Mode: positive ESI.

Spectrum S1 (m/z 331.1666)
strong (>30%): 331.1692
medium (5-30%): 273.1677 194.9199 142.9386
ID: Ion formula C21H24NaO2+; adduct and structure open. This ion alone may not settle the call. Observed at 20.1 min.

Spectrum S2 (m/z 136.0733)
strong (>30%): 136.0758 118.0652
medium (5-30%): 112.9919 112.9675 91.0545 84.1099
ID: Tentative composition C6H11NNaO+. This ion alone may not settle the call. Observed at 20.1 min.

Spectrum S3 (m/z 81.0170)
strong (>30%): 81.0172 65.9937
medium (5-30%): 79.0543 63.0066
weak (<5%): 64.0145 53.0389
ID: Mass differences fit H2O to 63.0066. Observed at 20.1 min.

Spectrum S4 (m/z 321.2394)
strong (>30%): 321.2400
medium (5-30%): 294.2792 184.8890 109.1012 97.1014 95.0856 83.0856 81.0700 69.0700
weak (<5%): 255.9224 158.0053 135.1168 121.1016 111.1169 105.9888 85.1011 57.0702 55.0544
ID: Fragments with one fitting formula: 121.1016 C9H13+, 111.1169 C8H15+, 109.1012 C8H13+, 97.1014 C7H13+, 95.0856 C7H11+, 85.1011 C6H13+, 83.0856 C6H11+, 81.0700 C6H9+, 69.0700 C5H9+, 57.0702 C4H9+, 55.0544 C4H7+. Observed at 20.1 min.

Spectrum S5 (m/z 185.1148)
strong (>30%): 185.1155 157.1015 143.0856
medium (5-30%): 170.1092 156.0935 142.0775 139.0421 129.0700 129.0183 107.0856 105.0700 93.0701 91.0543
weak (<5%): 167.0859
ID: Unassigned. Observed at 20.1 min.

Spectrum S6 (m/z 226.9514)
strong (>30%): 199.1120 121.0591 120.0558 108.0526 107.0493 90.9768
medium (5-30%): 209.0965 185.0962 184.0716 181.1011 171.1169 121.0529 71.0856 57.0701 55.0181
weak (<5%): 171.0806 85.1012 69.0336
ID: Likely salt cluster ion: C3HO4F3Na3+. A better scan would help confirm this. (p = 0.95). Observed at 20.2 min.

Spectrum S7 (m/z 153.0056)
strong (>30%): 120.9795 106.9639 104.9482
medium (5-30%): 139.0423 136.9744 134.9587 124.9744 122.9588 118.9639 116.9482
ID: Likely inorganic or metal-containing ion. (p = 0.80). Observed at 20.2 min.

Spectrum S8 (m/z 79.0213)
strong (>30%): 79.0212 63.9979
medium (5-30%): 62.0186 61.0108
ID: Best structure, with high confidence: Dimethyl sulfoxide, C[S+](C)[O-] (C2H6OS, [M+H]+). (p = 0.90). Observed at 20.2 min.
Chance of each structure for C2H6OS [M+H]+: Dimethyl sulfoxide, C[S+](C)[O-] (90%) | something else (10%)
Peak assignments: 61.0108: C2H5S+ loss of H2O | 79.0212: C2H7OS+ precursor

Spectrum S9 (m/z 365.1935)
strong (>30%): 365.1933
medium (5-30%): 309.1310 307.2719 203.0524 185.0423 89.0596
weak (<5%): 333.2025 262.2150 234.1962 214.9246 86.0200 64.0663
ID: Tentative composition C18H30NaO6+. (p = 0.82). Observed at 20.2 min.
Peak assignments: 89.0596: C4H9O2+ | 185.0423: C6H10NaO5+ loss of C12H20O | 203.0524: C6H12NaO6+ loss of C12H18 | 309.1310: C14H22NaO6+ loss of C4H8 | 365.1933: C18H30NaO6+ precursor

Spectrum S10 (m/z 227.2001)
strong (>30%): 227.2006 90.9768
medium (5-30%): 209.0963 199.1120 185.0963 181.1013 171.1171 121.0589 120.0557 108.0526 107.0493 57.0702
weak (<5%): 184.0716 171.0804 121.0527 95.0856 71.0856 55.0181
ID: Ion formula C14H27O2+; adduct and structure open. A better scan would help confirm this. Observed at 20.2 min.

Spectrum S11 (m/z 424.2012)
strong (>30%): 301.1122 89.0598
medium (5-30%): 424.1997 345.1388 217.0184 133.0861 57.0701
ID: Ion C20H36Cl2NO4+, likely [M+NH4]+ of C20H32Cl2O4; structure open. Observed at 20.3 min.

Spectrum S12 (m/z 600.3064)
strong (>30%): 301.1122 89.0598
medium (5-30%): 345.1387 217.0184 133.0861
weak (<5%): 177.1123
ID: Ranked ion formulas (unconfirmed): C26H50NO12S+ (score 0.37, explains 100%). Fragments with one fitting formula: 133.0861 C6H13O3+, 89.0598 C4H9O2+. Observed at 20.3 min.

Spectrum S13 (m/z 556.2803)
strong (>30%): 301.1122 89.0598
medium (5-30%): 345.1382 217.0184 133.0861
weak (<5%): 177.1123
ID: Fragments with one fitting formula: 133.0861 C6H13O3+, 89.0598 C4H9O2+. Observed at 20.3 min.

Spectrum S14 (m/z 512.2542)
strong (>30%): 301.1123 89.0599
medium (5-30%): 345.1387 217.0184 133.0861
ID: Fragments with one fitting formula: 133.0861 C6H13O3+, 89.0599 C4H9O2+. Observed at 20.3 min.

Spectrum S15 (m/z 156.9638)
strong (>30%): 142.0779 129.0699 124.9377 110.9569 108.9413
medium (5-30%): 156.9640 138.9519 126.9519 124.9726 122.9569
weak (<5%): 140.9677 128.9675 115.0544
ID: Likely inorganic or metal-containing ion. (p = 0.80). Observed at 20.3 min.

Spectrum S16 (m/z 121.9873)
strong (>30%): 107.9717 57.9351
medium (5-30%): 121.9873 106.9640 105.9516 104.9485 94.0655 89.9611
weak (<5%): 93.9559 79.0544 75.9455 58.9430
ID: Likely inorganic or metal-containing ion. (p = 0.80). Observed at 20.3 min.

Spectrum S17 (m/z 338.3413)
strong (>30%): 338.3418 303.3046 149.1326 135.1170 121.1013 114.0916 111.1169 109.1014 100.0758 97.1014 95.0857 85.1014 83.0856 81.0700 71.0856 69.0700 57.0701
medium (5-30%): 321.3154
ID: Ion C22H44NO+, likely [M+H]+ of C22H43NO; structure open. Class: Fatty Acyls. (p = 0.95). Observed at 20.3 min.
Peak assignments: 57.0701: C4H9+ | 69.0700: C5H9+ | 71.0856: C5H11+ | 81.0700: C6H9+ | 83.0856: C6H11+ | 85.1014: C6H13+ | 95.0857: C7H11+ | 97.1014: C7H13+ | 100.0758: C5H10NO+ | 109.1014: C8H13+ | 111.1169: C8H15+ | 114.0916: C6H12NO+ | 121.1013: C9H13+ | 135.1170: C10H15+ | 149.1326: C11H17+ loss of C11H27NO | 303.3046: C22H39+ loss of H2O + NH3 | 321.3154: C22H41O+ loss of NH3 | 338.3418: C22H44NO+ precursor

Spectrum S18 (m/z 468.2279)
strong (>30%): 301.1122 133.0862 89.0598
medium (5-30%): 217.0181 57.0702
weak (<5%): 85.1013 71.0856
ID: Fragments with one fitting formula: 133.0862 C6H13O3+, 89.0598 C4H9O2+, 57.0702 C4H9+. Observed at 20.3 min.

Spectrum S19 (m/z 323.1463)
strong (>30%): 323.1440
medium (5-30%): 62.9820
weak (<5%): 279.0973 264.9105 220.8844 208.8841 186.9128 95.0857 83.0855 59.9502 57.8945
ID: Fragments with one fitting formula: 95.0857 C7H11+, 83.0855 C6H11+. Observed at 20.3 min.

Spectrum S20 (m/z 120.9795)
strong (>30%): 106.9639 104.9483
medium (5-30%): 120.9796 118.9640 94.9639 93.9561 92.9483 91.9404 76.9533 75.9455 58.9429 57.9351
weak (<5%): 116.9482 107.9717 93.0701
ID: Likely inorganic or metal-containing ion. (p = 0.80). Observed at 20.4 min.

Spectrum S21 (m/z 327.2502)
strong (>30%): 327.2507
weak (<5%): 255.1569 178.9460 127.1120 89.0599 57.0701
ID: Tentative composition C17H36NaO4+. This ion alone may not settle the call. (p = 0.84). Observed at 20.4 min.
Peak assignments: 57.0701: C4H9+ | 127.1120: C8H15O+ | 255.1569: C12H24NaO4+ loss of C5H12 | 327.2507: C17H36NaO4+ precursor

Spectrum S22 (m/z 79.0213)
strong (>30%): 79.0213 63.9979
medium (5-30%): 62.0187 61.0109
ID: Best structure, with high confidence: Dimethyl sulfoxide, C[S+](C)[O-] (C2H6OS, [M+H]+). (p = 0.90). Observed at 20.4 min.
Chance of each structure for C2H6OS [M+H]+: Dimethyl sulfoxide, C[S+](C)[O-] (90%) | something else (10%)
Peak assignments: 61.0109: C2H5S+ loss of H2O | 79.0213: C2H7OS+ precursor

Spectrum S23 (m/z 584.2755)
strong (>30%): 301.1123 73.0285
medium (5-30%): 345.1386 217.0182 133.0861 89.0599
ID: Ranked ion formulas (unconfirmed): C30H44NNaO7P+ (score 0.15, explains 100%). Fragments with one fitting formula: 133.0861 C6H13O3+, 89.0599 C4H9O2+, 73.0285 C3H5O2+. Observed at 20.4 min.

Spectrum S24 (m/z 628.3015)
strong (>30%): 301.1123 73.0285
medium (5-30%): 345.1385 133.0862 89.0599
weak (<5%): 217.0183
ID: Fragments with one fitting formula: 133.0862 C6H13O3+, 89.0599 C4H9O2+, 73.0285 C3H5O2+. Observed at 20.4 min.

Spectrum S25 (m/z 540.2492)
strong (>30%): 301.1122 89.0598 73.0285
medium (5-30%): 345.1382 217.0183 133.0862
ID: Fragments with one fitting formula: 133.0862 C6H13O3+, 89.0598 C4H9O2+, 73.0285 C3H5O2+. Observed at 20.4 min.

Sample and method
Instrument: Q Exactive HF
Material: river surface water
Setting: river, Luxembourg monitoring
Extract: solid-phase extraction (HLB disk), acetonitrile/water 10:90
Method: LC-HRMS Q Exactive HF, positive mode
Dataset: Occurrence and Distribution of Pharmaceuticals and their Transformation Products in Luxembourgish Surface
